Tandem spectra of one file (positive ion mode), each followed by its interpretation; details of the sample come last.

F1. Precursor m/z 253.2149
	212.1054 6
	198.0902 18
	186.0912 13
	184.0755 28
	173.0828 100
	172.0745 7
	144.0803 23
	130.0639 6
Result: No confident formula. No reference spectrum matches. RT = 712 s

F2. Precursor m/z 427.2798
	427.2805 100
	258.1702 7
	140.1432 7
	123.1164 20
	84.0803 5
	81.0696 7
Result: Low-mass fragments fit 140.1432 C9H18N+, 123.1164 C9H15+, 81.0696 C6H9+. Ranked ion formulas (unconfirmed): C22H39N2O6+ (100% of fragment height). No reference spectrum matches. RT = 495 s

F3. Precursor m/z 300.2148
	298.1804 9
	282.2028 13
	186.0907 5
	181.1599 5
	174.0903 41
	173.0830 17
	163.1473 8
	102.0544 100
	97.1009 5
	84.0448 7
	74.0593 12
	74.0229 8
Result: Tentatively 3-hydroxy-C12 homoserine lactone, CCCCCCCCCC(O)CC(=O)NC1CCOC1=O or a related isomer (C16H29NO4, [M+H]+). Class: Carboxylic acids and derivatives. Confidence 0.61. RT = 576 s.
Candidates for C16H29NO4 [M+H]+, with the chance of each: 3-hydroxy-C12 homoserine lactone, CCCCCCCCCC(O)CC(=O)NC1CCOC1=O, p=0.61; CCCCCCCCCCC(O)C(=O)NC1CCOC1=O (in silico), p=0.03; other, p=0.36

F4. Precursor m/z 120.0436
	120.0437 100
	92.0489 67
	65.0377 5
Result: Precursor loses CO to 92.0489. Ion formula C7H6NO+; adduct and structure open. Possibly formed in the source. Confidence 1.00. RT = 787 s

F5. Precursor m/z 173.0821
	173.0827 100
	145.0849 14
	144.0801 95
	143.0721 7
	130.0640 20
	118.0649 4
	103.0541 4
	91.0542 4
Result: Low-mass fragments fit 144.0801 C10H10N+, 130.0640 C9H8N+. No confident formula. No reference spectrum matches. RT = 693 s

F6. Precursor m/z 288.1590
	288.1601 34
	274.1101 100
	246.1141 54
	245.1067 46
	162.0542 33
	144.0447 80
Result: Tentative composition C17H22NO3+. RT = 415 s

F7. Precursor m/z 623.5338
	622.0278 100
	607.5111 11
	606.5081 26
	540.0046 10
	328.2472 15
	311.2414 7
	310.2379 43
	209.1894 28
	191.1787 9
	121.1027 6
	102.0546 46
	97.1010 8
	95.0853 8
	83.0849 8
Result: Precursor loses NH3 to 606.5081. Tentative composition C37H71N2O5+. Confidence 0.54. RT = 1300 s

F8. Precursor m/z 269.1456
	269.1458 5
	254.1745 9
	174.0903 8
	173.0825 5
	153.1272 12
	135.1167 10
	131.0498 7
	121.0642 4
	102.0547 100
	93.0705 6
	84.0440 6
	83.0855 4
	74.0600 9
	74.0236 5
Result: Low-mass fragments fit 102.0547 C4H8NO2+, 84.0440 C4H6NO+, 74.0600 C3H8NO+. No confident formula. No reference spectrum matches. RT = 457 s

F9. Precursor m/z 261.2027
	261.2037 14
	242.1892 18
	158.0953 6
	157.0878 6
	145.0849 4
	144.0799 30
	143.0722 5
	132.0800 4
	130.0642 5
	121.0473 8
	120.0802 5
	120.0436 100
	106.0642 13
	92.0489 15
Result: Tentative composition C17H26NO+. What was isolated is the M+1 isotope of that ion. Confidence 0.88. RT = 731 s

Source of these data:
Species: Burkholderia
Mass spectrometer: impact
Run details: time: 48 h; medium: LB; extract: ethyl acetate
Data set: Burkholderia trimethoprim LB
Keywords: Burkholderia, Trimethoprim
